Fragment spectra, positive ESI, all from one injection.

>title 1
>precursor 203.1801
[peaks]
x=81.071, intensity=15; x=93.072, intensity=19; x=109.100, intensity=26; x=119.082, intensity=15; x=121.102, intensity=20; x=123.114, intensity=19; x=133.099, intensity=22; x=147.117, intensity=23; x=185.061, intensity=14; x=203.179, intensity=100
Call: Best ion formula, uncertain: C15H23+. Elutes at 10.5 min.

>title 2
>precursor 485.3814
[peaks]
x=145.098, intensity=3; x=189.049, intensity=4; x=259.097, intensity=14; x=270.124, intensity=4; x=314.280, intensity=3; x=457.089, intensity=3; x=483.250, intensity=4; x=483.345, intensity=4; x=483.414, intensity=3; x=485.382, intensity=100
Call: Best ion formula, uncertain: C26H54NaO6+. Another ion of the same compound would help confirm this. Elutes at 10.5 min.

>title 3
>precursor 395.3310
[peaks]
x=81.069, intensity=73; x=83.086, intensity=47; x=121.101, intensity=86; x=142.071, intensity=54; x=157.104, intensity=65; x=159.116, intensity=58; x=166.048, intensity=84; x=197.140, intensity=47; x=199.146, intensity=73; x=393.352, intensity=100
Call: Small ions: 159.116 C12H15+, 121.101 C9H13+, 81.069 C6H9+. No formula scored well. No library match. Elutes at 10.6 min.

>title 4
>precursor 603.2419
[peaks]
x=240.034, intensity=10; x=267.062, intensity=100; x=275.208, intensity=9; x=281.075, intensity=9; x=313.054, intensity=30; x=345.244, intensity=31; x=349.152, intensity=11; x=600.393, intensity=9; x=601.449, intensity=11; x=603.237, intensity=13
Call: Candidate ion formulas, none certain: C26H39N2O14+, score 0.13. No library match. Elutes at 10.6 min.

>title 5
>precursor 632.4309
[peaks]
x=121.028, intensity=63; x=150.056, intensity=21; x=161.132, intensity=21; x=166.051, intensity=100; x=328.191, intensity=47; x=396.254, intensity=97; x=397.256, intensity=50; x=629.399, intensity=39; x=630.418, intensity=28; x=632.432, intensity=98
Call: Small ions: 161.132 C12H17+. No formula scored well. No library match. Elutes at 10.7 min.

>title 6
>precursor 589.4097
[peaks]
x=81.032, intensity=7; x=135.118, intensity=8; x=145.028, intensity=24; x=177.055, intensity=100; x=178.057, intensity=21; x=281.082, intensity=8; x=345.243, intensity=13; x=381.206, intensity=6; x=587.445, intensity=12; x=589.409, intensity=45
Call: Best ion formula, uncertain: C35H57O7+. Estimated probability 0.84. Elutes at 10.7 min.
Fragment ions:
  m/z 145.028 C9H5O2+
  m/z 177.055 C10H9O3+
  m/z 281.082 C17H13O4+
  m/z 345.243 C22H33O3+
  m/z 589.409 precursor

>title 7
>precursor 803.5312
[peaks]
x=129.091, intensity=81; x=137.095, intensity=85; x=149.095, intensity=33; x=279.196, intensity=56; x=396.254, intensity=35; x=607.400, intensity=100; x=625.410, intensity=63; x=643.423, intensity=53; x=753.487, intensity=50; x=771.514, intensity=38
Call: Small ions: 129.091 C7H13O2+. No formula scored well. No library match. Elutes at 10.7 min.

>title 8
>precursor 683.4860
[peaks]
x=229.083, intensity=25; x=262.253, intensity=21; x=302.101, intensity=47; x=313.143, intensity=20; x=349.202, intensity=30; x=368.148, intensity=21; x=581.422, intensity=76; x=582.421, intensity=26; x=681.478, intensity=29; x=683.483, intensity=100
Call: No formula scored well. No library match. Elutes at 10.7 min.

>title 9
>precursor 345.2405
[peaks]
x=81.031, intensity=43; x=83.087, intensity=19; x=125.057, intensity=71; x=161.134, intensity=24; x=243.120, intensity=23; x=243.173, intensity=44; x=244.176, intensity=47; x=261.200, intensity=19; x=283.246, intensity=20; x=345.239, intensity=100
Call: Best ion formula, uncertain: C20H34NaO3+. Some main peaks are unassigned, so the spectrum may be mixed. Elutes at 10.8 min.

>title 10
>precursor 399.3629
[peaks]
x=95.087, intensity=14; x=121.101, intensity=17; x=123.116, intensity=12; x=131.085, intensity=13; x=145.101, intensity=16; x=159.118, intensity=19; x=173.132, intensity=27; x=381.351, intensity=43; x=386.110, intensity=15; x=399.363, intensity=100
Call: Composition C28H47O+; not identified further. Elutes at 10.8 min.

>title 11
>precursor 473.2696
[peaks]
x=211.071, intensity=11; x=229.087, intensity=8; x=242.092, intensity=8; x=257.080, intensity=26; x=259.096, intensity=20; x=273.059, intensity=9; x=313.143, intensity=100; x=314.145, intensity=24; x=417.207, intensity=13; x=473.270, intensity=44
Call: Precursor loses C4H8 to 417.207. No formula scored well. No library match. Elutes at 10.8 min.

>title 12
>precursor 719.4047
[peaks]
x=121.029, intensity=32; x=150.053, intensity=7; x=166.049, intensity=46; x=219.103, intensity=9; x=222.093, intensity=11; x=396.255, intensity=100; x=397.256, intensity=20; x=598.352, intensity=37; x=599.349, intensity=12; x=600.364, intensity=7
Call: No formula scored well. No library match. Elutes at 10.8 min.

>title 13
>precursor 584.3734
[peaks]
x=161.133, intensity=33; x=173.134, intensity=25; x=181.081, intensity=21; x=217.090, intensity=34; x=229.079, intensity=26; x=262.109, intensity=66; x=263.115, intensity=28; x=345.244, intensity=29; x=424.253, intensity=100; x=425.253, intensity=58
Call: No formula scored well. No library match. Elutes at 10.8 min.

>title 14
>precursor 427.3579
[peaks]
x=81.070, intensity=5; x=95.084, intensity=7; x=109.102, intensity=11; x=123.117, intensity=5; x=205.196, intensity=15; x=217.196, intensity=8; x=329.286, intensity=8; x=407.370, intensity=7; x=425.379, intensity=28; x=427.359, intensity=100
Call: Composition C29H47O2+; not identified further. This scan alone may not settle the call. Elutes at 10.9 min.

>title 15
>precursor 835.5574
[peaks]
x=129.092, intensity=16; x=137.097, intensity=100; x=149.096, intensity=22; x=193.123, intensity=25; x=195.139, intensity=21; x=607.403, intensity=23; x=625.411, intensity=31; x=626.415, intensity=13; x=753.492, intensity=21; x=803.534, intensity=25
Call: Best ion formula, uncertain: C47H79O12+. Estimated probability 0.79. Elutes at 10.9 min.
Fragment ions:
  m/z 129.092 C7H13O2+
  m/z 137.097 C9H13O+
  m/z 149.096 C10H13O+
  m/z 607.403 C31H59O11+
  m/z 753.492 C45H69O9+ (C2H10O3 lost)

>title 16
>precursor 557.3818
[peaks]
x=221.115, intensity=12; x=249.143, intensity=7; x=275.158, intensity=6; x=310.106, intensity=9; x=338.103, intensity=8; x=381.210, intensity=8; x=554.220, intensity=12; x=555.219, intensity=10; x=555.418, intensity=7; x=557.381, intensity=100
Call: Best ion formula, uncertain: C34H53O6+. This scan alone may not settle the call. Elutes at 10.9 min.

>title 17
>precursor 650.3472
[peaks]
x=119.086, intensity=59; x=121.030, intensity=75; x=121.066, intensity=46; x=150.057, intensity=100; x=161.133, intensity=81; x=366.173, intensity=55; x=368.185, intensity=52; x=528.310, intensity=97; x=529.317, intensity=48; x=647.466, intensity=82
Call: Small ions: 161.133 C12H17+. No formula scored well. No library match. Elutes at 10.9 min.

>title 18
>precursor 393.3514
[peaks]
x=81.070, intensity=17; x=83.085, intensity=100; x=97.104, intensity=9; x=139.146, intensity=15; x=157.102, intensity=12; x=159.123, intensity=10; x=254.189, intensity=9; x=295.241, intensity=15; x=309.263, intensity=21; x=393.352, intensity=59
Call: Best ion formula, uncertain: C29H45+. Estimated probability 0.58. Elutes at 10.9 min.
Fragment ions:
  m/z 81.070 C6H9+
  m/z 83.085 C6H11+
  m/z 295.241 C22H31+ (C7H14 lost)
  m/z 393.352 precursor

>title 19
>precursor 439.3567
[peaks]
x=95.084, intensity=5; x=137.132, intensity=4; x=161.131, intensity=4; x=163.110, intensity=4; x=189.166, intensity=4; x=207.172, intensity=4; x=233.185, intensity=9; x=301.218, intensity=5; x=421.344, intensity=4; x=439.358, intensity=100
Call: Best ion formula, uncertain: C30H47O2+. Elutes at 11.0 min.

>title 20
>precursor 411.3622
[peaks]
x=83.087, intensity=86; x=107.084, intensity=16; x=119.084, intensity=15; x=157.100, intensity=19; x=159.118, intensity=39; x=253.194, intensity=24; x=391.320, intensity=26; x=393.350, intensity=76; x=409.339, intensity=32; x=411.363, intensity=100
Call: Composition C29H47O+; not identified further. Elutes at 11.0 min.

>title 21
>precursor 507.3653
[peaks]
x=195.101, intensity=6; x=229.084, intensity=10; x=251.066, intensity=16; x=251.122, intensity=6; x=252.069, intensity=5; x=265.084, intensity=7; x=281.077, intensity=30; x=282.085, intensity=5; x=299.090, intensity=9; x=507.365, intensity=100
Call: No formula scored well. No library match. Elutes at 11.1 min.

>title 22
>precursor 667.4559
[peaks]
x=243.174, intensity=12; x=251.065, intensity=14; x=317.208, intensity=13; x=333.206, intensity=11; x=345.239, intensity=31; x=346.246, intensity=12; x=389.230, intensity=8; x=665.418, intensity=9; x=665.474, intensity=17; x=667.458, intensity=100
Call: No formula scored well. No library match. Elutes at 11.1 min.

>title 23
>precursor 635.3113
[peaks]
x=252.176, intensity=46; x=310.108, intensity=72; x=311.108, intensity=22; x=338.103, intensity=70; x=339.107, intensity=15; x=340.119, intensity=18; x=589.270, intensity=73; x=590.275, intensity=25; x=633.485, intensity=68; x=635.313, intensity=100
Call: Precursor loses C2H6O to 589.270. No formula scored well. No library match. Elutes at 11.1 min.

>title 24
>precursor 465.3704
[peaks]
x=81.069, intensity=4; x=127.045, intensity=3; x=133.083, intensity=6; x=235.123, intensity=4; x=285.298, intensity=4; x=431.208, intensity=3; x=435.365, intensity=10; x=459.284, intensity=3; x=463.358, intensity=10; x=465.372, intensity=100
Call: Composition C30H50NaO2+; not identified further. Another ion of the same compound would help confirm this. Elutes at 11.1 min.

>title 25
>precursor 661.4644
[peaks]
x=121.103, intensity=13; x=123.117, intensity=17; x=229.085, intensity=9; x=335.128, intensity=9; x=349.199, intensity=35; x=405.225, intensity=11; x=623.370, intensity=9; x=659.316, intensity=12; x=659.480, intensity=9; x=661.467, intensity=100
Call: Best ion formula, uncertain: C37H66NaO8+. Elutes at 11.1 min.

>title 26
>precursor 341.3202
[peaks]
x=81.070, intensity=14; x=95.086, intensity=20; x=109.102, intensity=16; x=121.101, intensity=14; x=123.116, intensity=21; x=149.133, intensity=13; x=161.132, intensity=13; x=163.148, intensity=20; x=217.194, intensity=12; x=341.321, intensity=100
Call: Composition C25H41+; not identified further. Estimated probability 1.00. Elutes at 11.1 min.
Fragment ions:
  m/z 81.070 C6H9+
  m/z 95.086 C7H11+
  m/z 109.102 C8H13+
  m/z 121.101 C9H13+
  m/z 149.133 C11H17+
  m/z 161.132 C12H17+
  m/z 163.148 C12H19+
  m/z 217.194 C16H25+
  m/z 341.321 precursor

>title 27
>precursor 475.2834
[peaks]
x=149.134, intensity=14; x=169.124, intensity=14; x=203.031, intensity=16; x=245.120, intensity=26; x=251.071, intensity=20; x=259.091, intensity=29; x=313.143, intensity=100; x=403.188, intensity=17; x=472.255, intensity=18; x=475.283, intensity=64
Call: No formula scored well. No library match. Elutes at 11.1 min.

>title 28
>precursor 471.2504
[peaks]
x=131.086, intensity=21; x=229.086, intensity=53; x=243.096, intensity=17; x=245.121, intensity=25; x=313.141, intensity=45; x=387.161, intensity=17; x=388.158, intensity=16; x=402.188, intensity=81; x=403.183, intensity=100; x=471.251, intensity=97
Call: Small ions: 131.086 C10H11+. No formula scored well. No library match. Elutes at 11.2 min.

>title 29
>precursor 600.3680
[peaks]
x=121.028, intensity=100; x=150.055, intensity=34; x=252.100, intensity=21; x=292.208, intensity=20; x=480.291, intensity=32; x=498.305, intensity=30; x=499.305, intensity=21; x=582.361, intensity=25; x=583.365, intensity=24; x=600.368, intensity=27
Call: No formula scored well. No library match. Elutes at 11.2 min.

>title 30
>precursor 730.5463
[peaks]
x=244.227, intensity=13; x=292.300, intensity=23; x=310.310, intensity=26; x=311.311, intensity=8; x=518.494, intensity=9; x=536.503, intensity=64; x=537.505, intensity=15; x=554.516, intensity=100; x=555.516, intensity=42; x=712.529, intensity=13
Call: Tentatively CCCCCCC=CCCCCCCCCCC(O)C(COC1OC(C(=O)O)C(O)C(O)C1O)NC(=O)C(O)CCCCCCCCCCCC or a related isomer (C40H75NO10, [M+H]+). Estimated probability 0.64. Elutes at 11.2 min.
Structure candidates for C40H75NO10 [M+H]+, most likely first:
  CCCCCCC=CCCCCCCCCCC(O)C(COC1OC(C(=O)O)C(O)C(O)C1O)NC(=O)C(O)CCCCCCCCCCCC: 0.64
  none of these: 0.36
Fragment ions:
  m/z 244.227 C14H30NO2+
  m/z 292.300 C20H38N+
  m/z 310.310 C20H40NO+
  m/z 518.494 C34H64NO2+
  m/z 536.503 C34H66NO3+
  m/z 554.516 C34H68NO4+

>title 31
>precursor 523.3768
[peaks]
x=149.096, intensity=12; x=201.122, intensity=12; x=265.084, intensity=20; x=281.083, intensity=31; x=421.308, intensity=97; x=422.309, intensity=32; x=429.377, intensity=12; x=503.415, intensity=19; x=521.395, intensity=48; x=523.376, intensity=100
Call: Best ion formula, uncertain: C32H52NaO4+. Elutes at 11.2 min.

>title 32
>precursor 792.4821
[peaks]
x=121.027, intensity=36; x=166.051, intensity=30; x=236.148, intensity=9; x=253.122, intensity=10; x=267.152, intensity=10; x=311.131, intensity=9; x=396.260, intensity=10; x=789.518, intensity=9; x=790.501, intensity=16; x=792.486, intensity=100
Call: No formula scored well. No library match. Elutes at 11.3 min.

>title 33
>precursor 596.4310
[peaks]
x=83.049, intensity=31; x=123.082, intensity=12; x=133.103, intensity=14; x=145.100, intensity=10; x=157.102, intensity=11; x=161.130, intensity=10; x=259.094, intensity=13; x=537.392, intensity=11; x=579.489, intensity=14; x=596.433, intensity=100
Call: Small ions: 157.102 C12H13+, 83.049 C5H7O+. No formula scored well. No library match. Elutes at 11.4 min.

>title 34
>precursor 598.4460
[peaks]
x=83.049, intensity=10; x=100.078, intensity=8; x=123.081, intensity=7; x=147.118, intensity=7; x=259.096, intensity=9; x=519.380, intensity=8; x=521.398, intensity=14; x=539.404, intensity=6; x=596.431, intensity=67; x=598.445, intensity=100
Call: Best ion formula, uncertain: C37H60NO5+. Elutes at 11.4 min.

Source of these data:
Sample origin: Citrus sinensis
Acquired on: maXis 4G
Study design: Leaf tissue of sweet orange trees from orchards was profiled by untargeted metabolomics. Trees include huanglongbing (greening) affected trees and survivor trees with modest decline.
Preparation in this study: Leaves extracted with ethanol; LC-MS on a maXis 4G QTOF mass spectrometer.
Extract: ethanol
Method: maXis 4G LC-MS
Material: leaf
Data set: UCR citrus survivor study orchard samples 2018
